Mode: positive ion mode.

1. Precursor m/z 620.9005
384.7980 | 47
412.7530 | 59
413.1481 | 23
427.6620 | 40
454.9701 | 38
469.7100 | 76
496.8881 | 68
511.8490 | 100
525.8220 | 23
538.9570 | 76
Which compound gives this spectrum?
Likely inorganic or metal-containing ion. Retention time: 1409 s.

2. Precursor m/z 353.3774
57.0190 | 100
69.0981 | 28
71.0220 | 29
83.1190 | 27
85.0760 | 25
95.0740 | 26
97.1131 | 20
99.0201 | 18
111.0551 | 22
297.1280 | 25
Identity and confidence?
No confident match or formula. Retention time: 1411 s.

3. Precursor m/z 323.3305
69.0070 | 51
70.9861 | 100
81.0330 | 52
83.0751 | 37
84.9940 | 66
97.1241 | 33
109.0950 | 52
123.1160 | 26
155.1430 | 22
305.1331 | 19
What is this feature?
No confident match or formula. Retention time: 1409 s.

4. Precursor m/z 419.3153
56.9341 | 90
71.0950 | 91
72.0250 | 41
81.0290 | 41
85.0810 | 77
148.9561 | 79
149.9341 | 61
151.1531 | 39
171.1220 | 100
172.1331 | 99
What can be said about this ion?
Tentative composition C26H43O4+. Some main peaks are unassigned, so the spectrum may be mixed. Retention time: 1411 s.

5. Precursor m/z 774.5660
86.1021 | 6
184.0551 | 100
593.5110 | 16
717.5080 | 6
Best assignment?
Tentative composition C42H81NO9P+. This scan alone may not settle the call. Some main peaks are unassigned, so the spectrum may be mixed. Retention time: 1410 s.

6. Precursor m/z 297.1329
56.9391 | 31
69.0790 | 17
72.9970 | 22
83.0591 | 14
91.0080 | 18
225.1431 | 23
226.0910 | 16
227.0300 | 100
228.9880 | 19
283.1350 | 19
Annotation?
Unknown. Retention time: 1409 s.

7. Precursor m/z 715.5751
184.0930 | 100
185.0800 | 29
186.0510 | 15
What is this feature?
Ion formula C40H80N2O6P+; adduct and structure open. This scan alone may not settle the call. Retention time: 1409 s.

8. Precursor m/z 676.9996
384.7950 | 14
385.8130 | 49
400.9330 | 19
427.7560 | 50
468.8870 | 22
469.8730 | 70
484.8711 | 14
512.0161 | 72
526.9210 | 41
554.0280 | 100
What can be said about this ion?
Likely inorganic or metal-containing ion. Retention time: 1409 s.

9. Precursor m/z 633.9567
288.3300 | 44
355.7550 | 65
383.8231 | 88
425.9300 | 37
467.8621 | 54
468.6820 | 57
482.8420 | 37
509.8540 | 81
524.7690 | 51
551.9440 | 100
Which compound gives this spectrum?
Likely inorganic or metal-containing ion. Retention time: 1412 s.

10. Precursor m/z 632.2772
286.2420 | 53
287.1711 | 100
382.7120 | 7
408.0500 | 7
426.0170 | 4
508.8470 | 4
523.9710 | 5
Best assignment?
Formula candidates: C33H41F3N3O4S+ 0.20. Retention time: 1412 s.

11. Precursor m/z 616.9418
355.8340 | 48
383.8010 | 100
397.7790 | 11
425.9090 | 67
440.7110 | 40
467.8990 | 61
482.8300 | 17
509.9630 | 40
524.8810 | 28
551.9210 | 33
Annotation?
Likely inorganic or metal-containing ion. Retention time: 1410 s.

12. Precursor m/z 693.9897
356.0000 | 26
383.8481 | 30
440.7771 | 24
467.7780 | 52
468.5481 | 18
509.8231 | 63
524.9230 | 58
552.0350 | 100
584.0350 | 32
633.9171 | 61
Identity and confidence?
Likely inorganic or metal-containing ion. Retention time: 1409 s.

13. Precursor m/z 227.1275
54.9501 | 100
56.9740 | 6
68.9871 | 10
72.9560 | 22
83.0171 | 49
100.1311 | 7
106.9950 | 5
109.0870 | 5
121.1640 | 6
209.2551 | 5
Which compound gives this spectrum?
Ion formula C12H19O4+; adduct and structure open. This scan alone may not settle the call. Some main peaks are unassigned, so the spectrum may be mixed. Retention time: 1410 s.

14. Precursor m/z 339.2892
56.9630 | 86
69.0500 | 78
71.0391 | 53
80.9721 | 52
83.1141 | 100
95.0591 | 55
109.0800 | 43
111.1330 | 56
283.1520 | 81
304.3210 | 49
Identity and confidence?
No confident match or formula. Retention time: 1408 s.

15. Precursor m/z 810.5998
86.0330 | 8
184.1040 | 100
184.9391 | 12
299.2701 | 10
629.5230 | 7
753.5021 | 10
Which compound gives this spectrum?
Tentative composition C46H85NO8P+. Some main peaks are unassigned, so the spectrum may be mixed. Retention time: 1412 s.

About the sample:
Source: Homo sapiens
MS platform: Orbitrap Eclipse
Method: MS/MS in quadrupole linear ion trap
Material: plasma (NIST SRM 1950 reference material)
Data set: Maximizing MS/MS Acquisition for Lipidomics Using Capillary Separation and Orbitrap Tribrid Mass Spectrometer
